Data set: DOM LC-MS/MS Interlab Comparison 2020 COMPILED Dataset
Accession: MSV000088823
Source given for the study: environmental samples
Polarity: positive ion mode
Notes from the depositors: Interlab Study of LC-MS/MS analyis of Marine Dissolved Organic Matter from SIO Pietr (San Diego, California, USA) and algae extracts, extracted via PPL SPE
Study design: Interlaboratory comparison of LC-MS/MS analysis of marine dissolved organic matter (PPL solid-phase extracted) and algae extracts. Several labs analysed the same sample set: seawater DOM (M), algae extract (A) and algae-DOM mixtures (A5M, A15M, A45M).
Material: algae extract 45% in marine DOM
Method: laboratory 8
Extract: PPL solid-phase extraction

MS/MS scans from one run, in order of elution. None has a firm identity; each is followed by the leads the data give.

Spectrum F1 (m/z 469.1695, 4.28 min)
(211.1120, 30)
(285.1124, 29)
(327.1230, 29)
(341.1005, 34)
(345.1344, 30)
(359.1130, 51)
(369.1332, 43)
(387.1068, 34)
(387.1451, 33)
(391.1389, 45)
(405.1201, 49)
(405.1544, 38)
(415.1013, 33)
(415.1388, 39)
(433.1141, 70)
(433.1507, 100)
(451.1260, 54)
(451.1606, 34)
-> Likely formula C22H28O11 ([M+H]+, ion C22H29O11+).
Fragment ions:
451.1606: C22H27O10+
433.1507: C22H25O9+
415.1388: C22H23O8+
405.1544: C21H25O8+
391.1389: C20H23O8+
387.1451: C21H23O7+
369.1332: C21H21O6+
359.1130: C19H19O7+
345.1344: C19H21O6+
327.1230: C19H19O5+
285.1124: C17H17O4+
211.1120: C15H15O+

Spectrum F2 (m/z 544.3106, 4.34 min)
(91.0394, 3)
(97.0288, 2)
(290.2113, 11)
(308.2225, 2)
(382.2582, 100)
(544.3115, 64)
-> Tentative composition C27H46NO10+.
Fragment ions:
544.3115: C27H46NO10+ (precursor)
382.2582: C21H36NO5+
290.2113: C18H28NO2+

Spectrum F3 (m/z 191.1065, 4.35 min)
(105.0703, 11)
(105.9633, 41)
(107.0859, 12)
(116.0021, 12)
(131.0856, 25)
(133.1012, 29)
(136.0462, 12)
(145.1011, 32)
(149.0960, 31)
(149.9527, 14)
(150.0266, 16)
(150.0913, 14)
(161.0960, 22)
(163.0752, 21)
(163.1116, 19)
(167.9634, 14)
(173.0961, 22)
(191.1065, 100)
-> The ion is C12H15O2+.
Fragment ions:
191.1065: C12H15O2+ (precursor)
173.0961: C12H13O+
163.1116: C11H15O+
163.0752: C10H11O2+
161.0960: C11H13O+
149.0960: C10H13O+
145.1011: C11H13+
133.1012: C10H13+
131.0856: C10H11+
107.0859: C8H11+
105.0703: C8H9+

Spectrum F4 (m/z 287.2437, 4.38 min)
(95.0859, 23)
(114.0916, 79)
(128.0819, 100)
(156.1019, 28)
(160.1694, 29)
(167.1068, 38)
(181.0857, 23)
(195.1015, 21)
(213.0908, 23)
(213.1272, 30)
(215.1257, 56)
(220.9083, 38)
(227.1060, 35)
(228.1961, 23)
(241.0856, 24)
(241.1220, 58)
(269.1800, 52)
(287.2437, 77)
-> By mass alone: 160.1694 C9H22NO+, 156.1019 C8H14NO2+, 128.0819 C5H10N3O+, 114.0916 C6H12NO+. No confident formula. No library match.

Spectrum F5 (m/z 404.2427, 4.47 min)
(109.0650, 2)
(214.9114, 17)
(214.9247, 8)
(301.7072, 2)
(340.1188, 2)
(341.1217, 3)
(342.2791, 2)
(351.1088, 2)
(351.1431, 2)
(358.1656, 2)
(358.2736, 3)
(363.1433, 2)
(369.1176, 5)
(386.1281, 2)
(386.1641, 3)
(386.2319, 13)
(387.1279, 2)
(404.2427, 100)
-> By mass alone: 109.0650 C7H9O+. No confident formula. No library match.

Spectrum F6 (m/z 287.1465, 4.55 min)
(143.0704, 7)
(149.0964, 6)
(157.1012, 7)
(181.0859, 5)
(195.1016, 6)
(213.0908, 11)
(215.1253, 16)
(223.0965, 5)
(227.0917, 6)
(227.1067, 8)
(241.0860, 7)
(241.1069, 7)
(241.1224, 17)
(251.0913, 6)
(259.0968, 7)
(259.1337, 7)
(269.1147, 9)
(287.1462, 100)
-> By mass alone: 157.1012 C12H13+, 149.0964 C10H13O+. No confident formula. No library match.

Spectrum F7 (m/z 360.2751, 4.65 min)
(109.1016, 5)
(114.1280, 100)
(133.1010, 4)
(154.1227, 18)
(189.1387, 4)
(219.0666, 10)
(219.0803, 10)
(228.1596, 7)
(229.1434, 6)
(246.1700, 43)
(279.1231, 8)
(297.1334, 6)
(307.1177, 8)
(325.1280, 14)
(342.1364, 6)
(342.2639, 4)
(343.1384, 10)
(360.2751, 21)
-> Likely formula C19H37NO5 ([M+H]+, ion C19H38NO5+).
Fragment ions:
360.2751: C19H38NO5+ (precursor)
246.1700: C12H24NO4+
229.1434: C12H21O4+
228.1596: C12H22NO3+
154.1227: C9H16NO+
114.1280: C7H16N+
109.1016: C8H13+

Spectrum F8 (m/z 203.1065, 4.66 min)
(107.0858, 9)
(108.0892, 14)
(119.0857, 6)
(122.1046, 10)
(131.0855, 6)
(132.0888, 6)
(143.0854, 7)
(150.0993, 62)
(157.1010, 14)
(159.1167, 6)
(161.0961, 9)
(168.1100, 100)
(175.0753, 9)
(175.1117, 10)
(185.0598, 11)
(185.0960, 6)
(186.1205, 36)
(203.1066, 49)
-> Tentative composition C13H15O2+. Much of the strong signal is not assigned to this ion.

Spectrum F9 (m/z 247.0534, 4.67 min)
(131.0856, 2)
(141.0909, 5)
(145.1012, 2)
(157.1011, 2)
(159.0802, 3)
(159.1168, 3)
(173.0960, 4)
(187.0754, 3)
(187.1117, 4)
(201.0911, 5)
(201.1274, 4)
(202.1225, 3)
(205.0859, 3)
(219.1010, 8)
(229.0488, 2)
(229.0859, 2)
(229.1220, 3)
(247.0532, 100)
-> By mass alone: 159.0802 C11H11O+, 131.0856 C10H11+. No confident formula. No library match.

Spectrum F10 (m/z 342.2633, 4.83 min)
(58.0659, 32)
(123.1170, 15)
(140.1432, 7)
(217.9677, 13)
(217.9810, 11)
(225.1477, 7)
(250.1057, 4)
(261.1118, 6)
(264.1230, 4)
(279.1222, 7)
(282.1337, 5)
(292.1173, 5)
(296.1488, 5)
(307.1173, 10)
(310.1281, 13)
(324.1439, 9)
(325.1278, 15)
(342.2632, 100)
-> Tentative composition C19H36NO4+.

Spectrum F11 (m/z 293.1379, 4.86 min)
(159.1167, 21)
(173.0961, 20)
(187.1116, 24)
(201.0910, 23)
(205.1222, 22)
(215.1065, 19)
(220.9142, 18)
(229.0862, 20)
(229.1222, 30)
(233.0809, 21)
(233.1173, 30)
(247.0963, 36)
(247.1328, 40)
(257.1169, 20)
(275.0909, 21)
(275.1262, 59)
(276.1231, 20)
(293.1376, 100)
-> The ion is C16H21O5+.
Fragment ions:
293.1376: C16H21O5+ (precursor)
257.1169: C16H17O3+
247.1328: C15H19O3+
247.0963: C14H15O4+
233.1173: C14H17O3+
233.0809: C13H13O4+
229.1222: C15H17O2+
229.0862: C14H13O3+
215.1065: C14H15O2+
205.1222: C13H17O2+
201.0910: C13H13O2+
187.1116: C13H15O+
173.0961: C12H13O+
159.1167: C12H15+

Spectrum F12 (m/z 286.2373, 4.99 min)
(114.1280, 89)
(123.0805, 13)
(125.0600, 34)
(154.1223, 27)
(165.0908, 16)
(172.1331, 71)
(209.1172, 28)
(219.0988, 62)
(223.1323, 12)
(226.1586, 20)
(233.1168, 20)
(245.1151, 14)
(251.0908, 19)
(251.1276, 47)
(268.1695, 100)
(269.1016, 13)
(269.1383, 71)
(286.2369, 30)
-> The ion is C16H32NO3+. This scan alone may not settle the call.

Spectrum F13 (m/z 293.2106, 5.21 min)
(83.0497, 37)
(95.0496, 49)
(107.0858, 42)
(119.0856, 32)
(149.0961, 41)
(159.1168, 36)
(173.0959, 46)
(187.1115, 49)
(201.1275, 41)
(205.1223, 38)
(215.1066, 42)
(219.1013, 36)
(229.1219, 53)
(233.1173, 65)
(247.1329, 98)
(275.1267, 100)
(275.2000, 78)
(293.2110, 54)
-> Precursor loses H2O to 275.2000. By mass alone: 159.1168 C12H15+, 149.0961 C10H13O+, 119.0856 C9H11+, 107.0858 C8H11+, 95.0496 C6H7O+, 83.0497 C5H7O+. No confident formula. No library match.

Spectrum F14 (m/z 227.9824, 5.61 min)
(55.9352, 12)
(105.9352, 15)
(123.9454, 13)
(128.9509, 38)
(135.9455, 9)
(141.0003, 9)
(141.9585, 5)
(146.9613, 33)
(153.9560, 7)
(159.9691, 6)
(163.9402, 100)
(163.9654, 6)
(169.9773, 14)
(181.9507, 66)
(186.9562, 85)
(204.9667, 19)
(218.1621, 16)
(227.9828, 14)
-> Reads as inorganic or metal-containing ion.

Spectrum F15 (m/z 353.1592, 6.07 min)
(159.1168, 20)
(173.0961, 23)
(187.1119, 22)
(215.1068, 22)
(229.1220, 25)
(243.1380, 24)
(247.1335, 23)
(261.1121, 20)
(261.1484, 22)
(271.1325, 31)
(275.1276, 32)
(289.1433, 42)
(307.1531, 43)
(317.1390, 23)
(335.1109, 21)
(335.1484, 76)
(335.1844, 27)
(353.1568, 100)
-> Precursor loses H2O to 335.1484, 2 H2O to 317.1390, CH2O2 + H2O to 289.1433, C6H12O6 to 173.0961. By mass alone: 159.1168 C12H15+. No confident formula. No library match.
